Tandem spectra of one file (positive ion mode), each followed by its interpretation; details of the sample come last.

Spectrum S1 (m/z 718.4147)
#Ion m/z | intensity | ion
70.0651 | 1.00 | C4H8N+
72.0807 | 0.32 | C4H10N+
84.0443 | 0.05 | C4H6NO+
84.0808 | 0.05 | C5H10N+
86.0963 | 0.60 | C5H12N+
110.0712 | 0.04 | 
120.0807 | 0.38 | C8H10N+
157.0972 | 0.19 | C7H13N2O2+
167.0814 | 0.31 | C8H11N2O2+
173.1283 | 0.07 | C8H17N2O2+
185.0918 | 0.24 | C8H13N2O3+
219.1493 | 0.08 | C13H19N2O+
247.1434 | 0.04 | 
280.1650 | 0.15 | C14H22N3O3+
298.1746 | 0.10 | 
369.2482 | 0.04 | 
397.2431 | 0.11 | 
472.2762 | 0.36 | C21H38N5O7+
526.3012 | 0.09 | 
544.3133 | 0.08 | C28H42N5O6+
643.3796 | 0.09 | C33H51N6O7+
718.4168 | 0.04 | C35H56N7O9+ precursor
Interpretation: C35H56N7O9+; most likely C35H55N7O9 as [M+H]+. No structure assigned. (p = 0.73). Elutes at 269 s.

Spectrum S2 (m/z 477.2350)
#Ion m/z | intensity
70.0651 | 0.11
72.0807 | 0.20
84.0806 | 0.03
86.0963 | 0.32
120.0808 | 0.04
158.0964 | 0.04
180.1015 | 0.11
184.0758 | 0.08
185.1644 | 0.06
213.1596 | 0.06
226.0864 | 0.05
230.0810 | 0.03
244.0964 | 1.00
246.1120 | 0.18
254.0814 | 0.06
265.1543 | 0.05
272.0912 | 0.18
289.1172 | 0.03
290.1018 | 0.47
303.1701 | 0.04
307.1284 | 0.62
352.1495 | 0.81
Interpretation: Fragments with one fitting formula: 86.0963 C5H12N+, 72.0807 C4H10N+, 70.0651 C4H8N+. Elutes at 273 s.

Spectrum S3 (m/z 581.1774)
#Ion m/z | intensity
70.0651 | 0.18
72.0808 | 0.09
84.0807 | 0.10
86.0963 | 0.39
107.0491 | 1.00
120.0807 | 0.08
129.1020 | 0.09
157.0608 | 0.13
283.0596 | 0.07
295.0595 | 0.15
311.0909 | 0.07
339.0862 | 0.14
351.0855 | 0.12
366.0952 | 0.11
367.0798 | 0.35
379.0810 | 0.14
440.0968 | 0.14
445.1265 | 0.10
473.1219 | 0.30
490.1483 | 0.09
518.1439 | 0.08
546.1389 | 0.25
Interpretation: Neutral losses: H2O + NH3 to 546.1389. Fragments with one fitting formula: 157.0608 C6H9N2O3+, 129.1020 C6H13N2O+, 120.0807 C8H10N+, 107.0491 C7H7O+, 86.0963 C5H12N+, 84.0807 C5H10N+, 72.0808 C4H10N+, 70.0651 C4H8N+. Commonly read as 86.0963 (leucine or isoleucine immonium), 70.0651 (proline immonium), though other structures fit. Elutes at 277 s.

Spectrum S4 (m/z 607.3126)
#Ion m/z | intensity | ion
70.0650 | 0.10 | C4H8N+
72.0806 | 0.07 | C4H10N+
84.0808 | 0.05 | C5H10N+
86.0962 | 0.15 | C5H12N+
110.0600 | 0.06 | C6H8NO+
120.0807 | 0.18 | C8H10N+
136.0752 | 0.05 | C8H10NO+
152.0702 | 0.10 | C8H10NO2+
271.1434 | 0.16 | C16H19N2O2+
299.1380 | 0.12 | C17H19N2O3+
330.1560 | 0.07 | 
331.1639 | 0.21 | C18H23N2O4+
333.1827 | 0.06 | 
346.1909 | 0.13 | C22H24N3O+
358.1507 | 0.20 | C19H22N2O5+•
359.1591 | 1.00 | C19H23N2O5+
464.2170 | 0.14 | C26H30N3O5+
465.2247 | 0.08 | 
482.2268 | 0.26 | C26H32N3O6+
483.2343 | 0.14 | C26H33N3O6+•
589.3022 | 0.23 | C33H41N4O6+
607.3101 | 0.08 | C33H43N4O7+ precursor
Interpretation: C33H43N4O7+; most likely C33H42N4O7 as [M+H]+. No structure assigned. Likely class: Tetrapyrroles and derivatives. (p = 0.79). Elutes at 279 s.

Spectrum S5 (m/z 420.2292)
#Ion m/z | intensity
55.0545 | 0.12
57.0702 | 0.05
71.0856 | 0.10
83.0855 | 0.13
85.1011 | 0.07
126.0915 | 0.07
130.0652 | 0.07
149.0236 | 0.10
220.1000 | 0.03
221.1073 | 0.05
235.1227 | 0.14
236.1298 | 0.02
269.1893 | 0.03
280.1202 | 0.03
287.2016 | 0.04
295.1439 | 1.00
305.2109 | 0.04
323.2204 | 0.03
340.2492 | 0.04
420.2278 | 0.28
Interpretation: Formula candidates: C25H30N3O3+, score 0.10. Fragments with one fitting formula: 130.0652 C9H8N+, 126.0915 C7H12NO+, 85.1011 C6H13+, 83.0855 C6H11+, 71.0856 C5H11+, 57.0702 C4H9+, 55.0545 C4H7+. Elutes at 285 s.

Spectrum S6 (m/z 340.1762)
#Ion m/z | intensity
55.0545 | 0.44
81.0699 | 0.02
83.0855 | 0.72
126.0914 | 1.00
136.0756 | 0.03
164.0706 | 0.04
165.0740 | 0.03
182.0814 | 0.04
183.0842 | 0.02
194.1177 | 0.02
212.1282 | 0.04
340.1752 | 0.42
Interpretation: Formula candidates: C17H26NO6+, score 0.49. Fragments with one fitting formula: 126.0914 C7H12NO+, 83.0855 C6H11+, 55.0545 C4H7+. Elutes at 285 s.

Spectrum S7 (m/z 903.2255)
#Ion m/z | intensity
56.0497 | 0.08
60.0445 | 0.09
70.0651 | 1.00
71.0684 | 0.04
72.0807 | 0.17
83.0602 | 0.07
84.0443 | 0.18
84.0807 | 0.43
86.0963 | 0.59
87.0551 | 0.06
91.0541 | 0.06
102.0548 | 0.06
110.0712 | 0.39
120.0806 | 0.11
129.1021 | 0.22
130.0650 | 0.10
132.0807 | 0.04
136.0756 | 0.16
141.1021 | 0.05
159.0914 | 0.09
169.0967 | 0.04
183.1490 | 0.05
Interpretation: Fragments with one fitting formula: 159.0914 C10H11N2+, 136.0756 C8H10NO+, 130.0650 C9H8N+, 129.1021 C6H13N2O+, 120.0806 C8H10N+, 110.0712 C5H8N3+, 102.0548 C4H8NO2+, 91.0541 C7H7+, 87.0551 C3H7N2O+, 86.0963 C5H12N+, 84.0807 C5H10N+, 84.0443 C4H6NO+, 83.0602 C4H7N2+, 72.0807 C4H10N+, 70.0651 C4H8N+, 60.0445 C2H6NO+, 56.0497 C3H6N+. Commonly read as 136.0756 (tyrosine immonium), 110.0712 (histidine immonium), 86.0963 (leucine or isoleucine immonium), though other structures fit. Elutes at 289 s.

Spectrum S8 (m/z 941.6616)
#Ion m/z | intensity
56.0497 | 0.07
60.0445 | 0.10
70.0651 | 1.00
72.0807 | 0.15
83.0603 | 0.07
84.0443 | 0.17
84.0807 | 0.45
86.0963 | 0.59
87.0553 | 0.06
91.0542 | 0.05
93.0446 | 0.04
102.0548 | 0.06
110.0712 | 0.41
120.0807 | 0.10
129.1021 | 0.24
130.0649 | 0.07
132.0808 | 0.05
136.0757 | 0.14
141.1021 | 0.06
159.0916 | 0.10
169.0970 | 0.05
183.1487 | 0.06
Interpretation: Fragments with one fitting formula: 169.0970 C8H13N2O2+, 159.0916 C10H11N2+, 141.1021 C7H13N2O+, 136.0757 C8H10NO+, 130.0649 C9H8N+, 129.1021 C6H13N2O+, 120.0807 C8H10N+, 110.0712 C5H8N3+, 102.0548 C4H8NO2+, 91.0542 C7H7+, 87.0553 C3H7N2O+, 86.0963 C5H12N+, 84.0807 C5H10N+, 84.0443 C4H6NO+, 83.0603 C4H7N2+, 72.0807 C4H10N+, 70.0651 C4H8N+, 60.0445 C2H6NO+, 56.0497 C3H6N+. Commonly read as 110.0712 (histidine immonium), 86.0963 (leucine or isoleucine immonium), 84.0807 (lysine or pipecolate immonium), though other structures fit. Elutes at 289 s.

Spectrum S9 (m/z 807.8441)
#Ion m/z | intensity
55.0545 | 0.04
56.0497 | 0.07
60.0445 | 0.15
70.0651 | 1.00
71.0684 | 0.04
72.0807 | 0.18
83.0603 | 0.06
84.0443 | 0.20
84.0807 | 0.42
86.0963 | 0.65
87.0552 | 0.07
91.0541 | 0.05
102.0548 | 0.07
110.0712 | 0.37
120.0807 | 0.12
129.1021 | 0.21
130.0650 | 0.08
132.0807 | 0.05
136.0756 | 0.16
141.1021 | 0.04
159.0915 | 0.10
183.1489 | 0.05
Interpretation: Fragments with one fitting formula: 159.0915 C10H11N2+, 136.0756 C8H10NO+, 130.0650 C9H8N+, 129.1021 C6H13N2O+, 120.0807 C8H10N+, 110.0712 C5H8N3+, 102.0548 C4H8NO2+, 91.0541 C7H7+, 87.0552 C3H7N2O+, 86.0963 C5H12N+, 84.0807 C5H10N+, 84.0443 C4H6NO+, 83.0603 C4H7N2+, 72.0807 C4H10N+, 70.0651 C4H8N+, 60.0445 C2H6NO+, 56.0497 C3H6N+. Commonly read as 136.0756 (tyrosine immonium), 110.0712 (histidine immonium), 86.0963 (leucine or isoleucine immonium), though other structures fit. Elutes at 289 s.

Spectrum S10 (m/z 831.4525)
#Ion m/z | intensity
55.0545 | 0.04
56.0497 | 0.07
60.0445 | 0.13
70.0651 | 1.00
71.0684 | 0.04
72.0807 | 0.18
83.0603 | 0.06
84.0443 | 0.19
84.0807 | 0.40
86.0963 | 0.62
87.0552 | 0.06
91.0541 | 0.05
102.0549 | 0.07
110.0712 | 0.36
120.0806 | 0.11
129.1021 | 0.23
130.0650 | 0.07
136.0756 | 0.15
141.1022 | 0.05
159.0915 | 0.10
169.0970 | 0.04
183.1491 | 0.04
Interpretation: Fragments with one fitting formula: 159.0915 C10H11N2+, 136.0756 C8H10NO+, 130.0650 C9H8N+, 129.1021 C6H13N2O+, 120.0806 C8H10N+, 110.0712 C5H8N3+, 102.0549 C4H8NO2+, 91.0541 C7H7+, 87.0552 C3H7N2O+, 86.0963 C5H12N+, 84.0807 C5H10N+, 84.0443 C4H6NO+, 83.0603 C4H7N2+, 72.0807 C4H10N+, 70.0651 C4H8N+, 60.0445 C2H6NO+, 56.0497 C3H6N+. Commonly read as 136.0756 (tyrosine immonium), 110.0712 (histidine immonium), 86.0963 (leucine or isoleucine immonium), though other structures fit. Elutes at 290 s.

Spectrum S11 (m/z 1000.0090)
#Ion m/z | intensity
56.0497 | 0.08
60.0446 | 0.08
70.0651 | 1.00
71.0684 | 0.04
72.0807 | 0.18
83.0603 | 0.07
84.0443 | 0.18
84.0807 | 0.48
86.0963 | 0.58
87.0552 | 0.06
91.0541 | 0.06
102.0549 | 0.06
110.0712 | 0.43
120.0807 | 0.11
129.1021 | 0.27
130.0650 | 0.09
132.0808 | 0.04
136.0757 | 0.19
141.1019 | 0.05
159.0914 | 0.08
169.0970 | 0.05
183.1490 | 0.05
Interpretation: Fragments with one fitting formula: 159.0914 C10H11N2+, 136.0757 C8H10NO+, 130.0650 C9H8N+, 129.1021 C6H13N2O+, 120.0807 C8H10N+, 110.0712 C5H8N3+, 102.0549 C4H8NO2+, 91.0541 C7H7+, 87.0552 C3H7N2O+, 86.0963 C5H12N+, 84.0807 C5H10N+, 84.0443 C4H6NO+, 83.0603 C4H7N2+, 72.0807 C4H10N+, 70.0651 C4H8N+, 60.0446 C2H6NO+, 56.0497 C3H6N+. Commonly read as 136.0757 (tyrosine immonium), 110.0712 (histidine immonium), 86.0963 (leucine or isoleucine immonium), though other structures fit. Elutes at 290 s.

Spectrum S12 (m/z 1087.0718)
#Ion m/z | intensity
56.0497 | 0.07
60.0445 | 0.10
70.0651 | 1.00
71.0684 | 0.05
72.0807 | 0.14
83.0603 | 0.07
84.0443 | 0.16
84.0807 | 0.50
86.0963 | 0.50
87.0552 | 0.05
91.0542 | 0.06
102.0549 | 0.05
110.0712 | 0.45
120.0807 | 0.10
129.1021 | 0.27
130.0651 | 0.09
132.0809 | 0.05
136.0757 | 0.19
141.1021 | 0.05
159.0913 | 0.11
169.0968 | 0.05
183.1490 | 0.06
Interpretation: Fragments with one fitting formula: 159.0913 C10H11N2+, 141.1021 C7H13N2O+, 136.0757 C8H10NO+, 132.0809 C9H10N+, 130.0651 C9H8N+, 129.1021 C6H13N2O+, 120.0807 C8H10N+, 110.0712 C5H8N3+, 91.0542 C7H7+, 87.0552 C3H7N2O+, 86.0963 C5H12N+, 84.0807 C5H10N+, 84.0443 C4H6NO+, 83.0603 C4H7N2+, 72.0807 C4H10N+, 70.0651 C4H8N+, 60.0445 C2H6NO+, 56.0497 C3H6N+. Commonly read as 136.0757 (tyrosine immonium), 110.0712 (histidine immonium), 86.0963 (leucine or isoleucine immonium), though other structures fit. Elutes at 290 s.

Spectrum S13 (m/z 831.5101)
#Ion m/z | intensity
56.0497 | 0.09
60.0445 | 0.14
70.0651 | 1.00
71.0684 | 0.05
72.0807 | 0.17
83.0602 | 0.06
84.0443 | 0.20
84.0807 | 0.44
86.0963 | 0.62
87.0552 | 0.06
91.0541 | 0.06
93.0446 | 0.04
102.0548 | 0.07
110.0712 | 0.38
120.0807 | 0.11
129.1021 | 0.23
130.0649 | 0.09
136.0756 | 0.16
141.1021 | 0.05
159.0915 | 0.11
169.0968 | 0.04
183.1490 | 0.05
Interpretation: Fragments with one fitting formula: 159.0915 C10H11N2+, 141.1021 C7H13N2O+, 136.0756 C8H10NO+, 130.0649 C9H8N+, 129.1021 C6H13N2O+, 120.0807 C8H10N+, 110.0712 C5H8N3+, 102.0548 C4H8NO2+, 91.0541 C7H7+, 87.0552 C3H7N2O+, 86.0963 C5H12N+, 84.0807 C5H10N+, 84.0443 C4H6NO+, 83.0602 C4H7N2+, 72.0807 C4H10N+, 70.0651 C4H8N+, 60.0445 C2H6NO+, 56.0497 C3H6N+. Commonly read as 136.0756 (tyrosine immonium), 110.0712 (histidine immonium), 86.0963 (leucine or isoleucine immonium), though other structures fit. Elutes at 291 s.

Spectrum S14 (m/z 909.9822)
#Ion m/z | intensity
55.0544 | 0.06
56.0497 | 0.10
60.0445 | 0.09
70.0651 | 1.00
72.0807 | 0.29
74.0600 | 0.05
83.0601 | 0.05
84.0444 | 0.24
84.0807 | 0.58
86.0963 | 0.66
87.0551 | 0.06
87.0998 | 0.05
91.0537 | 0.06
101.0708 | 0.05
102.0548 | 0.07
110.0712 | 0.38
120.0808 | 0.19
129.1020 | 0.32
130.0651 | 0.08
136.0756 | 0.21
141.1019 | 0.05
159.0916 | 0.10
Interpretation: Fragments with one fitting formula: 159.0916 C10H11N2+, 136.0756 C8H10NO+, 130.0651 C9H8N+, 129.1020 C6H13N2O+, 120.0808 C8H10N+, 110.0712 C5H8N3+, 102.0548 C4H8NO2+, 101.0708 C4H9N2O+, 91.0537 C7H7+, 87.0551 C3H7N2O+, 86.0963 C5H12N+, 84.0807 C5H10N+, 84.0444 C4H6NO+, 74.0600 C3H8NO+, 72.0807 C4H10N+, 70.0651 C4H8N+, 60.0445 C2H6NO+, 56.0497 C3H6N+, 55.0544 C4H7+. Commonly read as 136.0756 (tyrosine immonium), 120.0808 (phenylalanine immonium), 110.0712 (histidine immonium), though other structures fit. Elutes at 291 s.

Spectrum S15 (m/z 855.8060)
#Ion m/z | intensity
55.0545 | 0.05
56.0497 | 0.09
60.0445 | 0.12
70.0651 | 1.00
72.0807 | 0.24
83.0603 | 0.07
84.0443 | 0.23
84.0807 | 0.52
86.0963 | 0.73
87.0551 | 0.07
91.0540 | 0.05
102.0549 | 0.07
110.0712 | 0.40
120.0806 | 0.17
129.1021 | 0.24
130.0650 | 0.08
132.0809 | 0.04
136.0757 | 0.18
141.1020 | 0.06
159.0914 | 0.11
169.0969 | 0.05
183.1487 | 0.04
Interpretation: Fragments with one fitting formula: 159.0914 C10H11N2+, 141.1020 C7H13N2O+, 136.0757 C8H10NO+, 130.0650 C9H8N+, 129.1021 C6H13N2O+, 120.0806 C8H10N+, 110.0712 C5H8N3+, 102.0549 C4H8NO2+, 91.0540 C7H7+, 87.0551 C3H7N2O+, 86.0963 C5H12N+, 84.0807 C5H10N+, 84.0443 C4H6NO+, 83.0603 C4H7N2+, 72.0807 C4H10N+, 70.0651 C4H8N+, 60.0445 C2H6NO+, 56.0497 C3H6N+. Commonly read as 136.0757 (tyrosine immonium), 120.0806 (phenylalanine immonium), 110.0712 (histidine immonium), though other structures fit. Elutes at 292 s.

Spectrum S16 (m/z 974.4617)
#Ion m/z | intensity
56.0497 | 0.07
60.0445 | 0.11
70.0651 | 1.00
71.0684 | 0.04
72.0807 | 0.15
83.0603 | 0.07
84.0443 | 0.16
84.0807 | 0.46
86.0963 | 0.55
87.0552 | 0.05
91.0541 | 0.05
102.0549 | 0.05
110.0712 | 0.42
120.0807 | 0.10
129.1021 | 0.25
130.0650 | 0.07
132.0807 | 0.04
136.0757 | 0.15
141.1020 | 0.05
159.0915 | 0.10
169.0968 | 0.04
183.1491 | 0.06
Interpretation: Fragments with one fitting formula: 159.0915 C10H11N2+, 141.1020 C7H13N2O+, 136.0757 C8H10NO+, 130.0650 C9H8N+, 129.1021 C6H13N2O+, 120.0807 C8H10N+, 110.0712 C5H8N3+, 102.0549 C4H8NO2+, 91.0541 C7H7+, 86.0963 C5H12N+, 84.0807 C5H10N+, 84.0443 C4H6NO+, 83.0603 C4H7N2+, 72.0807 C4H10N+, 70.0651 C4H8N+, 60.0445 C2H6NO+, 56.0497 C3H6N+. Commonly read as 136.0757 (tyrosine immonium), 110.0712 (histidine immonium), 86.0963 (leucine or isoleucine immonium), though other structures fit. Elutes at 292 s.

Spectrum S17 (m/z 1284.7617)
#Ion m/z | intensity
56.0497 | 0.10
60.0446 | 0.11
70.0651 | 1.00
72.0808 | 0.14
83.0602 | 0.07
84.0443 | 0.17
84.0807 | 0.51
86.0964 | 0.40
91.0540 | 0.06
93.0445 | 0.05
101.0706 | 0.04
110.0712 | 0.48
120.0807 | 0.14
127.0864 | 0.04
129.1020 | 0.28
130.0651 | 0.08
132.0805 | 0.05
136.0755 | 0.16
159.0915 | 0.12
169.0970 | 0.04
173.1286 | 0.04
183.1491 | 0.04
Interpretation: Fragments with one fitting formula: 159.0915 C10H11N2+, 136.0755 C8H10NO+, 132.0805 C9H10N+, 130.0651 C9H8N+, 129.1020 C6H13N2O+, 120.0807 C8H10N+, 110.0712 C5H8N3+, 91.0540 C7H7+, 86.0964 C5H12N+, 84.0807 C5H10N+, 84.0443 C4H6NO+, 83.0602 C4H7N2+, 72.0808 C4H10N+, 70.0651 C4H8N+, 60.0446 C2H6NO+, 56.0497 C3H6N+. Commonly read as 136.0755 (tyrosine immonium), 110.0712 (histidine immonium), 86.0964 (leucine or isoleucine immonium), though other structures fit. Elutes at 292 s.

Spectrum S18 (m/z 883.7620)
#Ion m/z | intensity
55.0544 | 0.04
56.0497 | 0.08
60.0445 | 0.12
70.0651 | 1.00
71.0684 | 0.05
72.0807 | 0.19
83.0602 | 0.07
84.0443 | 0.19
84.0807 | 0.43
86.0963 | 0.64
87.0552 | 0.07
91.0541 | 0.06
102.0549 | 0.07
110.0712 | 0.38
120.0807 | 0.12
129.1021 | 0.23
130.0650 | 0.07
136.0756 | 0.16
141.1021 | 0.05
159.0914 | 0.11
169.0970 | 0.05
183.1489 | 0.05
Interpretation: Fragments with one fitting formula: 159.0914 C10H11N2+, 136.0756 C8H10NO+, 130.0650 C9H8N+, 129.1021 C6H13N2O+, 120.0807 C8H10N+, 110.0712 C5H8N3+, 102.0549 C4H8NO2+, 91.0541 C7H7+, 87.0552 C3H7N2O+, 86.0963 C5H12N+, 84.0807 C5H10N+, 84.0443 C4H6NO+, 83.0602 C4H7N2+, 72.0807 C4H10N+, 70.0651 C4H8N+, 60.0445 C2H6NO+, 56.0497 C3H6N+. Commonly read as 136.0756 (tyrosine immonium), 110.0712 (histidine immonium), 86.0963 (leucine or isoleucine immonium), though other structures fit. Elutes at 292 s.

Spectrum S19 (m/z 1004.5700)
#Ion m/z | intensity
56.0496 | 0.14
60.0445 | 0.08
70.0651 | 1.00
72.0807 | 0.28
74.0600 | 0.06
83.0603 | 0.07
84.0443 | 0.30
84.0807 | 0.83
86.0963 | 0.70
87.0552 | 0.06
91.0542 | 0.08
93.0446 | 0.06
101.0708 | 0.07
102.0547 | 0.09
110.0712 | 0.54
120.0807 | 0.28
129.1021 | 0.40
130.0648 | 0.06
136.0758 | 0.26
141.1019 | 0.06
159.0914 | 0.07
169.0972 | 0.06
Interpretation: Fragments with one fitting formula: 169.0972 C8H13N2O2+, 159.0914 C10H11N2+, 141.1019 C7H13N2O+, 136.0758 C8H10NO+, 130.0648 C9H8N+, 129.1021 C6H13N2O+, 120.0807 C8H10N+, 110.0712 C5H8N3+, 102.0547 C4H8NO2+, 101.0708 C4H9N2O+, 93.0446 C5H5N2+, 91.0542 C7H7+, 87.0552 C3H7N2O+, 86.0963 C5H12N+, 84.0807 C5H10N+, 84.0443 C4H6NO+, 83.0603 C4H7N2+, 74.0600 C3H8NO+, 72.0807 C4H10N+, 70.0651 C4H8N+, 60.0445 C2H6NO+, 56.0496 C3H6N+. Commonly read as 136.0758 (tyrosine immonium), 120.0807 (phenylalanine immonium), 110.0712 (histidine immonium), though other structures fit. Elutes at 293 s.

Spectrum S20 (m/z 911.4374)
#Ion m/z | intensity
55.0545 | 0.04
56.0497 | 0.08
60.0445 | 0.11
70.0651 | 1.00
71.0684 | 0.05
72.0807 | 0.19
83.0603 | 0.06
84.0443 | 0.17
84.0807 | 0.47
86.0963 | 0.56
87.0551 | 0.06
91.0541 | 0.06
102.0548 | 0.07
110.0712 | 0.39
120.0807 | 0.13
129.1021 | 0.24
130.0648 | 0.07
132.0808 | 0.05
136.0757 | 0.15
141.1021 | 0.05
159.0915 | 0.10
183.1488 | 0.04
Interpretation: Fragments with one fitting formula: 159.0915 C10H11N2+, 136.0757 C8H10NO+, 130.0648 C9H8N+, 129.1021 C6H13N2O+, 120.0807 C8H10N+, 110.0712 C5H8N3+, 102.0548 C4H8NO2+, 91.0541 C7H7+, 87.0551 C3H7N2O+, 86.0963 C5H12N+, 84.0807 C5H10N+, 84.0443 C4H6NO+, 83.0603 C4H7N2+, 72.0807 C4H10N+, 70.0651 C4H8N+, 60.0445 C2H6NO+, 56.0497 C3H6N+. Commonly read as 110.0712 (histidine immonium), 86.0963 (leucine or isoleucine immonium), 84.0807 (lysine or pipecolate immonium), though other structures fit. Elutes at 293 s.

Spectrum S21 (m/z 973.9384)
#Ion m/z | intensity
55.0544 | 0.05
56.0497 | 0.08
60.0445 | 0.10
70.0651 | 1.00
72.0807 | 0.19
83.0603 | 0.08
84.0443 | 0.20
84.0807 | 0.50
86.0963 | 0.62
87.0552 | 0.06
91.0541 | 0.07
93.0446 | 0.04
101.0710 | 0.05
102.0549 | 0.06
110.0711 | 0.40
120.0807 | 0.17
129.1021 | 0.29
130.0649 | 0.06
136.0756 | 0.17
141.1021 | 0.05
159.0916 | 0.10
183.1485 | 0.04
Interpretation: Fragments with one fitting formula: 159.0916 C10H11N2+, 136.0756 C8H10NO+, 130.0649 C9H8N+, 129.1021 C6H13N2O+, 120.0807 C8H10N+, 110.0711 C5H8N3+, 102.0549 C4H8NO2+, 101.0710 C4H9N2O+, 91.0541 C7H7+, 87.0552 C3H7N2O+, 86.0963 C5H12N+, 84.0807 C5H10N+, 84.0443 C4H6NO+, 83.0603 C4H7N2+, 72.0807 C4H10N+, 70.0651 C4H8N+, 60.0445 C2H6NO+, 56.0497 C3H6N+. Commonly read as 136.0756 (tyrosine immonium), 120.0807 (phenylalanine immonium), 110.0711 (histidine immonium), though other structures fit. Elutes at 293 s.

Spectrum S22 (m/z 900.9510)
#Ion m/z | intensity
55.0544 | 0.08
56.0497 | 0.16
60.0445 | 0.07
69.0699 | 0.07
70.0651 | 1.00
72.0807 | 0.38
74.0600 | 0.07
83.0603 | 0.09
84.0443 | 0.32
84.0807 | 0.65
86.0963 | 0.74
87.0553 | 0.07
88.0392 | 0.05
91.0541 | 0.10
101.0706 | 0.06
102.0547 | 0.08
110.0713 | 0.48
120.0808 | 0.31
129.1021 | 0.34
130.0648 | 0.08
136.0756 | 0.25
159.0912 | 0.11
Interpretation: Fragments with one fitting formula: 159.0912 C10H11N2+, 136.0756 C8H10NO+, 130.0648 C9H8N+, 129.1021 C6H13N2O+, 120.0808 C8H10N+, 110.0713 C5H8N3+, 102.0547 C4H8NO2+, 101.0706 C4H9N2O+, 91.0541 C7H7+, 87.0553 C3H7N2O+, 86.0963 C5H12N+, 84.0807 C5H10N+, 84.0443 C4H6NO+, 83.0603 C4H7N2+, 74.0600 C3H8NO+, 72.0807 C4H10N+, 70.0651 C4H8N+, 69.0699 C5H9+, 60.0445 C2H6NO+, 56.0497 C3H6N+, 55.0544 C4H7+. Commonly read as 136.0756 (tyrosine immonium), 120.0808 (phenylalanine immonium), 110.0713 (histidine immonium), though other structures fit. Elutes at 299 s.

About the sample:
Species: Mus musculus
Instrument: Q Exactive
Study: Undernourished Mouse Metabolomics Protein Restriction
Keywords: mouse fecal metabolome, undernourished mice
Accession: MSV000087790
